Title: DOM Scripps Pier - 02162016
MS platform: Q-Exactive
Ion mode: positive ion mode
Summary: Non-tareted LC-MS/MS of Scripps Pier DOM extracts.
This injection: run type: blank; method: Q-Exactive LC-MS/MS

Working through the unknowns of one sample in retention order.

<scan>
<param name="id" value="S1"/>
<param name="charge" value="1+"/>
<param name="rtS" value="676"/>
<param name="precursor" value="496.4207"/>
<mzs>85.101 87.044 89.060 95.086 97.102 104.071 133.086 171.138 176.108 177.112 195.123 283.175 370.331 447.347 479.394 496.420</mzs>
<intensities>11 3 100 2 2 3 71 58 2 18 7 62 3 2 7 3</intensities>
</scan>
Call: Ion C26H58NO7+, likely [M+NH4]+ of C26H54O7; structure open. Confidence 0.89.
Peaks: 85.101 C6H13+; 171.138 C10H19O2+; 195.123 C8H19O5+; 283.175 C12H27O7+; 479.394 C26H55O7+ loss of NH3; 496.420 C26H58NO7+ precursor
Chance of each structure for C26H54O7 [M+NH4]+: 3,6,9,12,15,18-Hexaoxadotriacontan-1-ol, CCCCCCCCCCCCCCOCCOCCOCCOCCOCCOCCO 0.30; CCCCCCCCCCCCC(C)OCCOCCOCCOCCOCCOCCO (in silico) 0.07; something else 0.63

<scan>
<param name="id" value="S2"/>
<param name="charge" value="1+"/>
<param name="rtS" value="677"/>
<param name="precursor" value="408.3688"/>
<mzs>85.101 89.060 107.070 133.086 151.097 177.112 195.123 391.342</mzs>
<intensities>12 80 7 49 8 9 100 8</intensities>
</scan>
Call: [M+NH4]+ of C22H46O5; a weak lead is 2-[2-[2-(2-tetradecoxyethoxy)ethoxy]ethoxy]ethanol, CCCCCCCCCCCCCCOCCOCCOCCOCCO or something close to it. Class: Organooxygen compounds. Confidence 0.64.
Peaks: 85.101 C6H13+; 107.070 C4H11O3+; 151.097 C6H15O4+; 195.123 C8H19O5+; 391.342 C22H47O5+ loss of NH3
Chance of each structure for C22H46O5 [M+NH4]+: 2-[2-[2-(2-tetradecoxyethoxy)ethoxy]ethoxy]ethanol, CCCCCCCCCCCCCCOCCOCCOCCOCCO 0.64; something else 0.36

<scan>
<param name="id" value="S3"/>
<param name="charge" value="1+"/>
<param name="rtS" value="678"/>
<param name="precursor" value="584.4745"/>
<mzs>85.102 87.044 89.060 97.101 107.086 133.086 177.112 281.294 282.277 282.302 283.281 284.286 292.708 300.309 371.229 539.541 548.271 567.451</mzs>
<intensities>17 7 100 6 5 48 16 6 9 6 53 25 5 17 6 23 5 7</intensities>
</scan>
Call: [M+NH4]+ of C30H62O9; a weak lead is CCCCCCCCCCCCCCOCCOCCOCCOCCOCCOCCOCCOCCO or something close to it. Class: Organooxygen compounds. Confidence 0.55.
Peaks: 85.102 C6H13+; 87.044 C4H7O2+; 89.060 C4H9O2+; 97.101 C7H13+; 107.086 C8H11+; 133.086 C6H13O3+; 177.112 C8H17O4+; 371.229 C16H35O9+; 567.451 C30H63O9+ loss of NH3
Chance of each structure for C30H62O9 [M+NH4]+: CCCCCCCCCCCCCCOCCOCCOCCOCCOCCOCCOCCOCCO 0.55; CCCCCCCCCCCCOCC(C)OCC(C)OCCOCCOCCOCCOCCOCCO 0.06; something else 0.39

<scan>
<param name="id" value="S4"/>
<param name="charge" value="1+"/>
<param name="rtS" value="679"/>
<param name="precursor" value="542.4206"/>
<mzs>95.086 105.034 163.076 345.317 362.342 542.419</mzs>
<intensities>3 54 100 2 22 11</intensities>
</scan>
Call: Ranked ion formulas (unconfirmed): C34H56NO4+ (score 0.78, explains 100%). Assuming C34H56NO4+: main product ions: 362.342 C24H44NO+, 163.076 C10H11O2+, 105.034 C7H5O+. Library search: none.

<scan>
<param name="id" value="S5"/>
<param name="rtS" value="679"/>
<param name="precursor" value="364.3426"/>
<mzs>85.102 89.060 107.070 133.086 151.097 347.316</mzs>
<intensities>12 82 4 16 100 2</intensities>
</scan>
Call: [M+NH4]+ of C20H42O4; a weak lead is 2-[2-(2-tetradecoxyethoxy)ethoxy]ethanol, CCCCCCCCCCCCCCOCCOCCOCCO or something close to it. Class: Organooxygen compounds. Confidence 0.61.
Peaks: 85.102 C6H13+; 107.070 C4H11O3+; 151.097 C6H15O4+
Chance of each structure for C20H42O4 [M+NH4]+: 2-[2-(2-tetradecoxyethoxy)ethoxy]ethanol, CCCCCCCCCCCCCCOCCOCCOCCO 0.61; something else 0.39

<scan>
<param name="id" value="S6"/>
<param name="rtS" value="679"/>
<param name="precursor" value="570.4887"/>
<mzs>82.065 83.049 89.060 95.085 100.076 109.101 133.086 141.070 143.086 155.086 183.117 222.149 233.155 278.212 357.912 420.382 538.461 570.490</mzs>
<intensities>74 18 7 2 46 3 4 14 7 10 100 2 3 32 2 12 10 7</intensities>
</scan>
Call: Ranked ion formulas (unconfirmed): C37H64NO3+ (score 0.70, explains 96%). Assuming C37H64NO3+: assigned ions: 538.461 C36H60NO2+, 420.382 C27H50NO2+, 278.212 C17H28NO2+, 183.117 C14H15+, 155.086 C12H11+, 143.086 C11H11+, 141.070 C11H9+, 100.076 C5H10NO+, 83.049 C5H7O+, 82.065 C5H8N+. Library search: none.

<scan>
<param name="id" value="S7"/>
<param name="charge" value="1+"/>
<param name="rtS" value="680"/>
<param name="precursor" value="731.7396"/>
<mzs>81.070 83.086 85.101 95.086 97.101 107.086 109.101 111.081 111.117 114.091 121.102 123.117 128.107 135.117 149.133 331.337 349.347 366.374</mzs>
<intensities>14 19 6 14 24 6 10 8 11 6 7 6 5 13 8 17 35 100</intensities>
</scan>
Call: A weak lead: FA 24:1 amide, C24H47NO, [2M+H]+. Another ion of the same compound would help confirm this. Confidence 0.83.
Peaks: 81.070 C6H9+; 83.086 C6H11+; 85.101 C6H13+; 95.086 C7H11+; 97.101 C7H13+; 107.086 C8H11+; 109.101 C8H13+; 111.081 C7H11O+; 111.117 C8H15+; 114.091 C6H12NO+; 121.102 C9H13+; 123.117 C9H15+; 128.107 C7H14NO+; 135.117 C10H15+; 149.133 C11H17+; 331.337 C24H43+; 349.347 C24H45O+; 366.374 C24H48NO+

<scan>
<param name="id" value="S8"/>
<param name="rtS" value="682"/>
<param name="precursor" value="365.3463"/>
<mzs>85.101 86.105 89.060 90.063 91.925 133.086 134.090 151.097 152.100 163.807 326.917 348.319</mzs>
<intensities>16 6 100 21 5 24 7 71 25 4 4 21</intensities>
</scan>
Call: Ion C20H46NO4+, likely [M+NH4]+ of C20H42O4; structure open. Class: Organooxygen compounds. What was isolated is the M+1 isotope of that ion. Confidence 0.82.

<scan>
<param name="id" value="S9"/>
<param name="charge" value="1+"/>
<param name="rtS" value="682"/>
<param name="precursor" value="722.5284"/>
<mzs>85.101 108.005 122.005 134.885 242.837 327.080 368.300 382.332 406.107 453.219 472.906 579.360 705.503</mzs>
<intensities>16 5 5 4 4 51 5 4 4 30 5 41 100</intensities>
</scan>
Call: Tentative composition C45H73NO4P+. Confidence 0.51.
Peaks: 85.101 C6H13+; 453.219 C27H34O4P+; 579.360 C36H52O4P+; 705.503 C45H70O4P+ loss of NH3
Chance of each structure for C45H69O4P [M+NH4]+: tris(4-nonylphenyl) phosphate, CCCCCCCCCc1ccc(OP(=O)(Oc2ccc(CCCCCCCCC)cc2)Oc2ccc(CCCCCCCCC)cc2)cc1 0.20; tris(2-nonylphenyl) phosphate, CCCCCCCCCc1ccccc1OP(=O)(Oc1ccccc1CCCCCCCCC)Oc1ccccc1CCCCCCCCC 0.05; (3-nonylphenyl) bis(4-nonylphenyl) phosphate, CCCCCCCCCc1ccc(OP(=O)(Oc2ccc(CCCCCCCCC)cc2)Oc2cccc(CCCCCCCCC)c2)cc1 0.03; CC(C)CCCCCCc1ccc(OP(=O)(Oc2ccc(CCCCCCC(C)C)cc2)Oc2ccc(CCCCCCC(C)C)cc2)cc1 (in silico) 0.03; something else 0.69

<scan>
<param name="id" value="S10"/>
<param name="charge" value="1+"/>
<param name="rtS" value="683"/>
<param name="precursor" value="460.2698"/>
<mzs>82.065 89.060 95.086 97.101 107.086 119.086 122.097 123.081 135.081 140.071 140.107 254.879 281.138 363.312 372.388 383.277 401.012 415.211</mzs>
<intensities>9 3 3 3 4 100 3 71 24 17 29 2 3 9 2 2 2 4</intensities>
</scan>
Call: Small ions: 119.086 C9H11+, 82.065 C5H8N+. Ranked ion formulas (unconfirmed): C26H38NO6+ (score 0.44, explains 80%). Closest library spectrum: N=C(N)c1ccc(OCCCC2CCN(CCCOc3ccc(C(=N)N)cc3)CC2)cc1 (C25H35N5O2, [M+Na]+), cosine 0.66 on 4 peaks; too weak to name it.

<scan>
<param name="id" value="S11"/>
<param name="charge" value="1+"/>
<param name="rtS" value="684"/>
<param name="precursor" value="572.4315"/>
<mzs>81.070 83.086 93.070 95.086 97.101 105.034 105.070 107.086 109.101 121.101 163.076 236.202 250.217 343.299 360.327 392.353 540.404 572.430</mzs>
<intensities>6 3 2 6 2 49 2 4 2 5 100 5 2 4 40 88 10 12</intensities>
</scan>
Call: Ion C35H58NO5+, likely [M+H]+ of C35H57NO5; structure open. Confidence 0.74.
Peaks: 81.070 C6H9+; 95.086 C7H11+; 105.034 C7H5O+; 121.101 C9H13+; 163.076 C10H11O2+; 236.202 C15H26NO+; 343.299 C24H39O+; 360.327 C24H42NO+; 392.353 C25H46NO2+; 540.404 C34H54NO4+ loss of CH4O; 572.430 C35H58NO5+ precursor

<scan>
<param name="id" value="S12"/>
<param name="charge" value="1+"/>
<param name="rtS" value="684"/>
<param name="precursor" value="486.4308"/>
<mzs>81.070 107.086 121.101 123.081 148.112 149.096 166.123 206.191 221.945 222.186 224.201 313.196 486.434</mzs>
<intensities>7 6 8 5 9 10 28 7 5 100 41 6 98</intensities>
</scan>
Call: Ranked ion formulas (unconfirmed): C32H56NO2+ (score 0.88, explains 90%). If right, neutral C32H55NO2, [M+H]+. Assuming C32H56NO2+: assigned ions: 224.201 C14H26NO+, 222.186 C14H24NO+, 206.191 C14H24N+, 166.123 C10H16NO+, 149.096 C10H13O+, 148.112 C10H14N+, 123.081 C8H11O+, 121.101 C9H13+, 107.086 C8H11+, 81.070 C6H9+. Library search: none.

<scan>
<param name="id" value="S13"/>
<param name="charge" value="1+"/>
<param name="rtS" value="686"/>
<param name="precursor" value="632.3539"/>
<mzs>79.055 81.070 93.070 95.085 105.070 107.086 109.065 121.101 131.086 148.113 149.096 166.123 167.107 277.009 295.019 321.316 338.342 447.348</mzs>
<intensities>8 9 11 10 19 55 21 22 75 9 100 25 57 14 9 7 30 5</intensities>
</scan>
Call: Small ions: 148.113 C10H14N+, 131.086 C10H11+, 121.101 C9H13+, 107.086 C8H11+, 105.070 C8H9+, 95.085 C7H11+, 93.070 C7H9+, 81.070 C6H9+, 79.055 C6H7+. Formula: undetermined. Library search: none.

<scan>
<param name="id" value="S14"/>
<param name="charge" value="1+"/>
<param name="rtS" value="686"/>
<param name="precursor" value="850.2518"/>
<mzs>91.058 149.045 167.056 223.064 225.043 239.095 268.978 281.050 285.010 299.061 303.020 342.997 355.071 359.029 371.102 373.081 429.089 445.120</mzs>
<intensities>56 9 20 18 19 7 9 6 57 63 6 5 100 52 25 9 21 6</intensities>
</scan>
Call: Likely siloxane background ion. Confidence 0.95.

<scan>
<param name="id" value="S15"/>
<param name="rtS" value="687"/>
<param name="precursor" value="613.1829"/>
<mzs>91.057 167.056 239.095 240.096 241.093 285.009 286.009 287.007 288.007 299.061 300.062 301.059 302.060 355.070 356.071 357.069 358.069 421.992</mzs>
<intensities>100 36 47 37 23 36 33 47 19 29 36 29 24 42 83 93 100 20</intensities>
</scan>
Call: Formula: undetermined. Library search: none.

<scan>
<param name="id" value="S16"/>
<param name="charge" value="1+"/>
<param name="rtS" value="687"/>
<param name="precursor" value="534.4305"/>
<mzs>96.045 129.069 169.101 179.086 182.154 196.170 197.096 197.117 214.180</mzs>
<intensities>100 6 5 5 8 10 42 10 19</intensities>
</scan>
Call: Ranked ion formulas (unconfirmed): C36H56NO2+ (score 0.84, explains 93%). Assuming C36H56NO2+: peaks explained: 214.180 C12H24NO2+, 197.096 C14H13O+, 196.170 C12H22NO+, 182.154 C11H20NO+, 179.086 C14H11+, 169.101 C13H13+, 129.069 C10H9+, 96.045 C5H6NO+. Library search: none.

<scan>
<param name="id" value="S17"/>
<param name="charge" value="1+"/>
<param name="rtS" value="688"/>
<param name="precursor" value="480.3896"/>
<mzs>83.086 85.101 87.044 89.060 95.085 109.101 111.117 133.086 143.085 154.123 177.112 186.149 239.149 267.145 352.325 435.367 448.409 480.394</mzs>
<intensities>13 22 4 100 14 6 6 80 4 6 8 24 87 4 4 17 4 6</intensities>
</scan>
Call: Tentative composition C25H54NO7+. Confidence 0.66.
Peaks: 83.086 C6H11+; 85.101 C6H13+; 87.044 C4H7O2+; 95.085 C7H11+; 109.101 C8H13+; 111.117 C8H15+; 143.085 C11H11+; 154.123 C9H16NO+; 186.149 C10H20NO2+; 239.149 C10H23O6+; 267.145 C11H23O7+; 435.367 C24H51O6+ loss of CH3NO; 480.394 C25H54NO7+ precursor

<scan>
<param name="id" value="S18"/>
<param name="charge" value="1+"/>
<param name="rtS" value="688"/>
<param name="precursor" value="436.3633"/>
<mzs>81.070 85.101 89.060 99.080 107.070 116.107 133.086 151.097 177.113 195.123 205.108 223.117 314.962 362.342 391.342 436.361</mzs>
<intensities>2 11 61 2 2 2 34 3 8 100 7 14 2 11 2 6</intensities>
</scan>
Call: Ion C23H50NO6+, likely [M+NH4]+ of C23H46O6; structure open. Class: Carboxylic acids and derivatives. Confidence 0.80.
Peaks: 85.101 C6H13+; 195.123 C8H19O5+; 205.108 C9H17O5+; 223.117 C9H19O6+; 436.361 C23H50NO6+ precursor
Chance of each structure for C23H46O6 [M+NH4]+: CCCCCCCCCCCCCCOCCOCCOCCOCCOC=O (in silico) 0.14; something else 0.86

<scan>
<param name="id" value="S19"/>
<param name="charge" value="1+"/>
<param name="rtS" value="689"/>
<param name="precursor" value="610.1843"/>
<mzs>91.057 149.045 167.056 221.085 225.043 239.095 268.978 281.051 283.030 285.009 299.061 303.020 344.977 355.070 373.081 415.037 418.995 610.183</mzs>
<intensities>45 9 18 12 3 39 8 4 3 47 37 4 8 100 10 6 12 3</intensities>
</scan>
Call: Likely siloxane background ion. Confidence 0.95.

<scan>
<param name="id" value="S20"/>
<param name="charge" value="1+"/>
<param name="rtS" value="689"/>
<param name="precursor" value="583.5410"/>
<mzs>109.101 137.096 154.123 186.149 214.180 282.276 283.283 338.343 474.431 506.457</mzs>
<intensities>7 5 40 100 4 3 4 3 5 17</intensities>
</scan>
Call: Ranked ion formulas (unconfirmed): C35H71N2O4+ (score 0.79, explains 81%). Assuming C35H71N2O4+: fragments: 506.457 C32H60NO3+, 186.149 C10H20NO2+, 154.123 C9H16NO+, 137.096 C9H13O+, 109.101 C8H13+. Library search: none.

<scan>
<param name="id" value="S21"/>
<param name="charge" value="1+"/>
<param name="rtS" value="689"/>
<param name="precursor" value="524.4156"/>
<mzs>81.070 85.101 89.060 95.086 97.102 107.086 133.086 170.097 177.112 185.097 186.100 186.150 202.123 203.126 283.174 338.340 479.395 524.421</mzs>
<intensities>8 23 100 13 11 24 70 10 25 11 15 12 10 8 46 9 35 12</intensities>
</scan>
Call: Ion C27H58NO8+, likely [M+NH4]+ of C27H54O8; structure open. Confidence 0.71.
Peaks: 81.070 C6H9+; 85.101 C6H13+; 95.086 C7H11+; 97.102 C7H13+; 107.086 C8H11+; 170.097 C12H12N+; 185.097 C13H13O+; 186.150 C10H20NO2+; 202.123 C13H16NO+; 283.174 C12H27O7+; 479.395 C26H55O7+ loss of CH3NO; 524.421 C27H58NO8+ precursor

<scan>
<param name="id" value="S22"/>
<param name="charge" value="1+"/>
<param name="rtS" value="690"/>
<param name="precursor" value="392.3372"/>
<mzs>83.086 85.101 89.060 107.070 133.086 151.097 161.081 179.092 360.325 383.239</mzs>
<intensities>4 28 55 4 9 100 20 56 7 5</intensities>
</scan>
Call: Tentative composition C21H46NO5+. Confidence 0.67.
Peaks: 85.101 C6H13+; 151.097 C6H15O4+; 161.081 C7H13O4+; 179.092 C7H15O5+
Chance of each structure for C21H42O5 [M+NH4]+: CCCCCCCCCCCCCCOCCOCCOCCOC=O (in silico) 0.16; something else 0.84

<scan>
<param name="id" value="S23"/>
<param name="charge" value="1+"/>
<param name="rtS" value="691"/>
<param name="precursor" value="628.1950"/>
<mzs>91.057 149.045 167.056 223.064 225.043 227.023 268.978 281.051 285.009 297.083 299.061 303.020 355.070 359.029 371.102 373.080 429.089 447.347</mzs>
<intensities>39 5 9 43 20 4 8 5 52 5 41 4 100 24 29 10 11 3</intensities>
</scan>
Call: Likely siloxane background ion. Confidence 0.95.

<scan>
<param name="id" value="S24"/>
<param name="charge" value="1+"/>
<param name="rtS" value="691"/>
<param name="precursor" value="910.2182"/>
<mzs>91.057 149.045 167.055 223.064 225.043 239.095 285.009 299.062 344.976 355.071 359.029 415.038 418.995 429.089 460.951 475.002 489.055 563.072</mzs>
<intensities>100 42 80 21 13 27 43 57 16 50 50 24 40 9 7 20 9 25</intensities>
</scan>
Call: Likely siloxane background ion. Confidence 0.95.

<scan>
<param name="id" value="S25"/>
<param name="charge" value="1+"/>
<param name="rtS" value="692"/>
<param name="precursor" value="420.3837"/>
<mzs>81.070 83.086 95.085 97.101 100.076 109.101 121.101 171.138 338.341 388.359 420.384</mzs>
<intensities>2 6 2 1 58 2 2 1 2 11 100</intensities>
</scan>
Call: Tentative composition C27H50NO2+. Confidence 0.88.
Peaks: 81.070 C6H9+; 83.086 C6H11+; 100.076 C5H10NO+; 388.359 C26H46NO+ loss of CH4O; 420.384 C27H50NO2+ precursor
